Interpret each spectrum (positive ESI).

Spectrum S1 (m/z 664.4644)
strong (>30%): 133.0860 [C6H13O3+] 233.1902 [C16H25O+] 277.2166 [C18H29O2+]
medium (5-30%): 121.0649 [C8H9O+] 131.0704 [C6H11O3+] 147.0806 [C10H11O+] 165.0911 [C10H13O2+] 177.1122 [C8H17O4+] 191.1068 [C12H15O2+] 209.1172 [C12H17O3+] 259.2060 [C18H27O+] 321.2424 [C20H33O3+]
weak (<5%): 149.0962 [C10H13O+] 163.1119 167.1068 175.0965 [C8H15O4+] 193.1224 211.1329 221.1383 [C10H21O5+] 235.1328 275.2369 303.2320
What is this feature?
[M+NH4]+ of C34H62O11; a weak lead is Oxtoxynol-10, CC(C)(C)CC(C)(C)c1ccc(OCCOCCOCCOCCOCCOCCOCCOCCOCCOCCO)cc1 or something close to it. Class: Benzene and substituted derivatives. Elutes at 13.2 min.
Structure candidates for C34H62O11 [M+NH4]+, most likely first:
Oxtoxynol-10, CC(C)(C)CC(C)(C)c1ccc(OCCOCCOCCOCCOCCOCCOCCOCCOCCOCCO)cc1, p=0.32
CCCCCCCCc1ccc(OCCOCCOCCOCCOCCOCCOCCOCCOCCOCCO)cc1, p=0.09
CCCCCC(C)(C)c1ccc(OCCOCCOCCOCCOCCOCCOCCOCCOCCOCCO)cc1, p=0.03
none of these, p=0.56

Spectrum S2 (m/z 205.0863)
strong (>30%): 121.1012 [C9H13+ (loss of C3O3)] 135.0803 [C9H11O+ (loss of C3H2O2)] 135.1168 149.0593 [C9H9O2+ (loss of C3H4O)] 149.1323 163.1117 177.0911 [C11H13O2+ (loss of CO)] 177.1271 205.0874 [C12H13O3+ (precursor)]
medium (5-30%): 95.0856 107.0856 [C8H11+ (loss of C4H2O3)] 109.1012 123.1169 145.1008 149.0957 [C10H13O+ (loss of C2O2)] 159.0802 [C11H11O+ (loss of CH2O2)] 159.1170 163.1483 177.0551 [C10H9O3+ (loss of C2H4)] 187.0746 [C12H11O2+ (loss of H2O)] 187.1115 187.1481
Best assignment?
Best ion formula, uncertain: C12H13O3+. Elutes at 13.3 min.
Structure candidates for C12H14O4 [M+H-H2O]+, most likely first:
4-(4-ethoxyphenyl)-4-oxobutanoic acid, CCOc1ccc(C(=O)CCC(=O)O)cc1, p=0.17
none of these, p=0.83

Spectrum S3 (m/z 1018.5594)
strong (>30%): 111.0443 [C6H7O2+] 129.0548 [C6H9O3+] 183.1017 [C10H15O3+] 201.1122 [C10H17O4+]
medium (5-30%): 101.0600 [C5H9O2+] 147.0653 [C6H11O4+] 255.1592 [C14H23O4+] 311.1492 [C16H23O6+] 329.1600 [C16H25O7+] 383.2069 [C20H31O7+] 401.2176 [C20H33O8+]
weak (<5%): 165.0911 175.0756 221.0810 273.1701 293.1390 365.1962 421.1860 455.2639 511.2547 529.2650 601.3237
What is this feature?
C50H84NO20+; most likely C50H80O20 as [M+NH4]+. No structure assigned. Elutes at 12.7 min.
Structure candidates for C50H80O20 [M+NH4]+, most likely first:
O=C1CCCCC(=O)OCCCCOC(=O)CCCCC(=O)OCCCCOC(=O)CCCCC(=O)OCCCCOC(=O)CCCCC(=O)OCCCCOC(=O)CCCCC(=O)OCCCCO1, p=0.20
none of these, p=0.80

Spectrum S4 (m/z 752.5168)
strong (>30%): 133.0861 [C6H13O3+] 233.1902 [C16H25O+] 277.2166 [C18H29O2+]
medium (5-30%): 121.0650 [C8H9O+] 131.0704 [C6H11O3+] 147.0806 [C10H11O+] 149.0962 [C10H13O+] 165.0912 [C10H13O2+] 175.0967 [C8H15O4+] 177.1122 [C8H17O4+] 191.1069 [C12H15O2+] 209.1173 [C12H17O3+] 259.2061 [C18H27O+] 321.2426 [C20H33O3+]
weak (<5%): 117.0912 163.1117 167.1069 193.1224 211.1332 221.1384 275.2373 303.2322
Identity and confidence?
[M+NH4]+ of C38H70O13; a weak lead is CC(C)(C)CC(C)(C)c1ccc(OCCOCCOCCOCCOCCOCCOCCOCCOCCOCCOCCOCCO)cc1 or something close to it. Elutes at 12.8 min.
Structure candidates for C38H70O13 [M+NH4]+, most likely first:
CC(C)(C)CC(C)(C)c1ccc(OCCOCCOCCOCCOCCOCCOCCOCCOCCOCCOCCOCCO)cc1, p=0.32
CCCCCCCCc1ccc(OCCOCCOCCOCCOCCOCCOCCOCCOCCOCCOCCOCCO)cc1, p=0.17
none of these, p=0.51

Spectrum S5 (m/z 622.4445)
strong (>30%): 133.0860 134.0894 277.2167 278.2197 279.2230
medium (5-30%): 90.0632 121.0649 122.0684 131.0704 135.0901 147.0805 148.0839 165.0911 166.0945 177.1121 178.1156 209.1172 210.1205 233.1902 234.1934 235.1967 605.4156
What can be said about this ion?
C32H62NO10+; most likely C32H58O10 as [M+NH4]+. No structure assigned. What was isolated is the M+2 isotope of that ion. Elutes at 13.5 min.

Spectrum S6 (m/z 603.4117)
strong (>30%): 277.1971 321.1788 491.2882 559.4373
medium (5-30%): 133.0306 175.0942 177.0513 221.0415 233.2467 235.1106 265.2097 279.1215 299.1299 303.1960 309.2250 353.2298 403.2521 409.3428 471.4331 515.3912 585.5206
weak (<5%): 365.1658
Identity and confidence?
Best ion formula, uncertain: C32H59O10+. This scan alone may not settle the call. Elutes at 13.6 min.

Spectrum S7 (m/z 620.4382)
strong (>30%): 133.0861 [C6H13O3+] 233.1901 [C16H25O+] 277.2166 [C18H29O2+]
medium (5-30%): 121.0649 [C8H9O+] 131.0704 [C6H11O3+] 147.0806 [C10H11O+] 165.0911 [C10H13O2+] 177.1122 [C8H17O4+] 191.1068 [C12H15O2+] 209.1173 [C12H17O3+] 259.2060 [C18H27O+] 321.2427 [C20H33O3+] 491.2856 [C24H43O10+ (loss of C8H19N)]
weak (<5%): 149.0961 [C10H13O+] 167.1069 175.0968 [C8H15O4+] 193.1225 211.1330 221.1384 [C10H21O5+] 235.1331 303.2324 603.4105 [C32H59O10+ (loss of NH3)]
What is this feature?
[M+NH4]+ of C32H58O10; a weak lead is CCCCCCCCc1ccc(OCCOCCOCCOCCOCCOCCOCCOCCOCCO)cc1 or something close to it. Class: Benzene and substituted derivatives. Elutes at 13.4 min.
Structure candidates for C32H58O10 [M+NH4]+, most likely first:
Igepal CA, CC(C)(C)CC(C)(C)c1ccc(OCCOCCOCCOCCOCCOCCOCCOCCOCCO)cc1, p=0.30
CCCCCCCCc1ccc(OCCOCCOCCOCCOCCOCCOCCOCCOCCO)cc1, p=0.14
none of these, p=0.56

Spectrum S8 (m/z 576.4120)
strong (>30%): 133.0861 [C6H13O3+] 165.0912 [C10H13O2+] 233.1902 [C16H25O+] 277.2166 [C18H29O2+]
medium (5-30%): 121.0650 [C8H9O+] 131.0704 [C6H11O3+] 147.0806 [C10H11O+] 177.1122 [C8H17O4+] 191.1069 [C12H15O2+] 209.1173 [C12H17O3+] 259.2060 [C18H27O+] 321.2428 447.2595 [C22H39O9+ (loss of C8H19N)] 559.3845 [C30H55O9+ (loss of NH3)]
weak (<5%): 149.0962 167.1068 175.0966 211.1329 221.1385 [C10H21O5+] 235.1328 359.2069 403.2332
What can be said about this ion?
[M+NH4]+ of C30H54O9; a weak lead is Anapoe-X-114, CC(C)(C)CC(C)(C)c1ccc(OCCOCCOCCOCCOCCOCCOCCOCCO)cc1 or something close to it. Class: Benzene and substituted derivatives. Elutes at 13.6 min.
Structure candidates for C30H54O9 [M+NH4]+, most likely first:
Anapoe-X-114, CC(C)(C)CC(C)(C)c1ccc(OCCOCCOCCOCCOCCOCCOCCOCCO)cc1, p=0.36
none of these, p=0.64

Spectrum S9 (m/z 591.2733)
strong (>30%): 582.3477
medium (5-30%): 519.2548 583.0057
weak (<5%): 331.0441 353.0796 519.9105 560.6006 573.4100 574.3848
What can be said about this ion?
Best ion formula, uncertain: C36H40NaO6+. Another ion of the same compound would help confirm this. Some main peaks are unassigned, so the spectrum may be mixed. Elutes at 13.9 min.

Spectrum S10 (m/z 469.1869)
strong (>30%): 149.0235 [C8H5O3+] 217.0860 [C13H13O3+] 235.0967 [C13H15O4+] 401.1233 [C21H21O8+ (loss of C5H8)]
medium (5-30%): 297.0399 [C16H9O6+ (loss of C10H20O2)] 383.1133 [C21H19O7+ (loss of C5H10O)] 469.1863 [C26H29O8+ (precursor)]
weak (<5%): 167.0340 199.0754 253.1068 269.0447 303.1595
Identity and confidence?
Best ion formula, uncertain: C26H29O8+. Elutes at 13.4 min.

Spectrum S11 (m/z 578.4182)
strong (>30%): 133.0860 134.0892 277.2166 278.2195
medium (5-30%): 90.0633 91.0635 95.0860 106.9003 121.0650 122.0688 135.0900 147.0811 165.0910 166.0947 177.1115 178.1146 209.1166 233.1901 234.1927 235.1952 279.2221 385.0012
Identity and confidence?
Small ions: 95.0860 C7H11+. Elutes at 13.8 min.

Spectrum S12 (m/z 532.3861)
strong (>30%): 121.0650 [C8H9O+] 133.0861 165.0912 [C10H13O2+] 233.1903 [C16H25O+] 277.2167 [C18H29O2+] 403.2331 [C20H35O8+ (loss of C8H19N)]
medium (5-30%): 147.0806 [C10H11O+] 177.1123 191.1069 [C12H15O2+] 209.1174 [C12H17O3+] 259.2060 [C18H27O+] 315.1806 [C16H27O6+] 321.2427 359.2069 [C18H31O7+ (loss of C10H23NO)] 515.3586 [C28H51O8+ (loss of NH3)]
weak (<5%): 131.0706 149.0963 163.1120 167.1068 211.1330 221.1385 271.1541
Identity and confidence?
[M+NH4]+ of C28H50O8; a weak lead is CC(C)(C)CC(C)(C)c1ccc(OCCOCCOCCOCCOCCOCCOCCO)cc1 or something close to it. Class: Benzene and substituted derivatives. Elutes at 13.8 min.
Structure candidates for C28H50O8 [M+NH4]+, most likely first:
CC(C)(C)CC(C)(C)c1ccc(OCCOCCOCCOCCOCCOCCOCCO)cc1, p=0.43
none of these, p=0.57

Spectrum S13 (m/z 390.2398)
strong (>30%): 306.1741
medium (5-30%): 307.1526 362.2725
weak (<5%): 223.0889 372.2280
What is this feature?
Tentative formulas, best first: C21H32N3O4+ (score 0.36, explains 79%). Elutes at 13.4 min.

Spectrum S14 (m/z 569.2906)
strong (>30%): 135.0806 [C9H11O+]
medium (5-30%): 107.0494 [C7H7O+] 133.0651 [C9H9O+] 173.0962 [C12H13O+] 285.1488 [C18H21O3+] 325.1804 [C21H25O3+]
weak (<5%): 95.0494 105.0701 147.0806 161.0963 191.1068 569.2902 [C36H41O6+ (precursor)]
Which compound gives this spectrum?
[M+H]+ of C36H40O6; a weak lead is CC(C)(c1ccc(O)cc1)c1ccc(OCC(O)COc2ccc(C(C)(C)c3ccc(OCC4CO4)cc3)cc2)cc1 or something close to it. Class: Benzene and substituted derivatives. Elutes at 12.7 min.
Structure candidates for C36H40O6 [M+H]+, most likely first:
CC1(C)c2ccc(cc2)OCC(O)COc2ccc(cc2)C(C)(C)c2ccc(cc2)OCC(O)COc2ccc1cc2, p=0.30
CC(C)(c1ccc(O)cc1)c1ccc(OCC(O)COc2ccc(C(C)(C)c3ccc(OCC4CO4)cc3)cc2)cc1, p=0.25
none of these, p=0.45

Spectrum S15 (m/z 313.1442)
strong (>30%): 205.0501 [C11H9O4+ (loss of C8H12)]
medium (5-30%): 91.0944 149.0672 239.0763 277.2667 295.2870
weak (<5%): 82.0935 113.1348 123.1279 129.1181 155.1466 165.1313 169.2055 181.1792 183.1856 213.2537 253.2591 257.2314 267.3192 281.2581 285.2743 296.2192
What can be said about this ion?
Best ion formula, uncertain: C19H21O4+. Elutes at 12.9 min.

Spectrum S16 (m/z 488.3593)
strong (>30%): 121.0648 [C8H9O+] 133.0860 165.0910 [C10H13O2+] 177.1120 209.1172 [C12H17O3+] 233.1899 [C16H25O+] 277.2164 359.2065 [C18H31O7+ (loss of C8H19N)]
medium (5-30%): 147.0804 [C10H11O+] 271.1539 [C14H23O5+] 315.1803 [C16H27O6+ (loss of C10H23NO)] 321.2423 471.3316 [C26H47O7+ (loss of NH3)]
weak (<5%): 149.0960 163.1119 167.1066 191.1066 221.1383 227.1277 235.1331 253.1433 259.2058
Annotation?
[M+NH4]+ of C26H46O7; a weak lead is CC(C)(C)CC(C)(C)c1ccc(OCCOCCOCCOCCOCCOCCO)cc1 or something close to it. Class: Benzene and substituted derivatives. Elutes at 14.1 min.
Structure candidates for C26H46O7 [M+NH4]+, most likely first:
CC(C)(C)CC(C)(C)c1ccc(OCCOCCOCCOCCOCCOCCO)cc1, p=0.42
none of these, p=0.58

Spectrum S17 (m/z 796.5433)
strong (>30%): 133.0860 [C6H13O3+] 233.1899 [C16H25O+] 277.2163 [C18H29O2+]
medium (5-30%): 121.0648 [C8H9O+] 131.0703 [C6H11O3+] 147.0804 [C10H11O+] 149.0960 [C10H13O+] 165.0910 [C10H13O2+] 175.0964 [C8H15O4+] 177.1120 [C8H17O4+] 191.1066 [C12H15O2+] 209.1171 [C12H17O3+] 259.2058 [C18H27O+]
weak (<5%): 117.0911 163.1119 167.1067 193.1220 211.1328 221.1380 275.2368 303.2325 321.2421 [C20H33O3+]
Best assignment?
[M+NH4]+ of C40H74O14; a weak lead is Triton X-100.13, CC(C)(C)CC(C)(C)c1ccc(OCCOCCOCCOCCOCCOCCOCCOCCOCCOCCOCCOCCOCCO)cc1 or something close to it. Elutes at 12.7 min.
Structure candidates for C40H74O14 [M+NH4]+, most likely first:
Triton X-100.13, CC(C)(C)CC(C)(C)c1ccc(OCCOCCOCCOCCOCCOCCOCCOCCOCCOCCOCCOCCOCCO)cc1, p=0.36
CCCCCCCCc1ccc(OCCOCCOCCOCCOCCOCCOCCOCCOCCOCCOCCOCCOCCO)cc1, p=0.13
none of these, p=0.51

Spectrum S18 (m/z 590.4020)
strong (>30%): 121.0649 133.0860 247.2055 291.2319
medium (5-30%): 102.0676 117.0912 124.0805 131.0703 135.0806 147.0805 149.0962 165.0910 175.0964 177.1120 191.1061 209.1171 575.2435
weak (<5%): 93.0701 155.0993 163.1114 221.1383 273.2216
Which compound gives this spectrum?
Tentative formulas, best first: C29H56N3O9+ (score 0.20, explains 93%). Elutes at 13.9 min.

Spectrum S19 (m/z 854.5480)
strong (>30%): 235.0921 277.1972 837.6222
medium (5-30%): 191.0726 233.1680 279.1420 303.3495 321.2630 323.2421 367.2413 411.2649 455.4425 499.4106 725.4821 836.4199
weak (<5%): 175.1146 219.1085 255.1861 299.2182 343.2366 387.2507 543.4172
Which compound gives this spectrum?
The ion is C42H80NO16+. This scan alone may not settle the call. Some main peaks are unassigned, so the spectrum may be mixed. Elutes at 14.2 min.

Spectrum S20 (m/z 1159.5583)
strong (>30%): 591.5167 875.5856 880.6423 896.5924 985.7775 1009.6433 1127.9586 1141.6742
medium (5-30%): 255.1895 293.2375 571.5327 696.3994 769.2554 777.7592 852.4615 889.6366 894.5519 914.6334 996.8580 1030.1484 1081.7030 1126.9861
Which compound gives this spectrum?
Best ion formula, uncertain: C72H80NaO12+. Another ion of the same compound would help confirm this. Elutes at 13.2 min.

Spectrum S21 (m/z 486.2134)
strong (>30%): 235.0967 [C13H15O4+] 401.1233 [C21H21O8+ (loss of C5H11N)] 469.1862 [C26H29O8+ (loss of NH3)]
medium (5-30%): 149.0235 [C8H5O3+] 199.0754 [C13H11O2+] 217.0860 [C13H13O3+] 303.1595 [C18H23O4+ (loss of C8H9NO4)] 383.1130 [C21H19O7+ (loss of C5H13NO)]
weak (<5%): 253.1072 297.0399 433.1649
Identity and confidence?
C26H32NO8+; most likely C26H28O8 as [M+NH4]+. No structure assigned. Elutes at 13.4 min.
Structure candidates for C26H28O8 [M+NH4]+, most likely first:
CC1(C)COC(=O)c2cccc(c2)C(=O)OCC(C)(C)COC(=O)c2cccc(c2)C(=O)OC1, p=0.17
CC1(C)COC(=O)c2ccc(cc2)C(=O)OCC(C)(C)COC(=O)c2ccc(cc2)C(=O)OC1, p=0.16
O=C1OCCCCCOC(=O)c2ccc(cc2)C(=O)OCCCCCOC(=O)c2ccc1cc2, p=0.15
CC1(C)COC(=O)c2ccccc2C(=O)OCC(C)(C)COC(=O)c2ccccc2C(=O)OC1, p=0.04
none of these, p=0.48

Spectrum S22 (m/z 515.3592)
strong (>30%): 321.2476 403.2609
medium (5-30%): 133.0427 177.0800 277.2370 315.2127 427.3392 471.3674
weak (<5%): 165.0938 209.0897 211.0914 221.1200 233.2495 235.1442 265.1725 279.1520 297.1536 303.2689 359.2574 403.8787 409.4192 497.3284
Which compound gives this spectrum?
The ion is C28H51O8+. This scan alone may not settle the call. Some main peaks are unassigned, so the spectrum may be mixed. Elutes at 14.2 min.

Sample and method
Species: Homo sapiens
Acquired on: LTQ Orbitrap Velos
Treatment: icMERS-CoV infection
Material: primary lung fibroblasts
Time: 0 h
Method: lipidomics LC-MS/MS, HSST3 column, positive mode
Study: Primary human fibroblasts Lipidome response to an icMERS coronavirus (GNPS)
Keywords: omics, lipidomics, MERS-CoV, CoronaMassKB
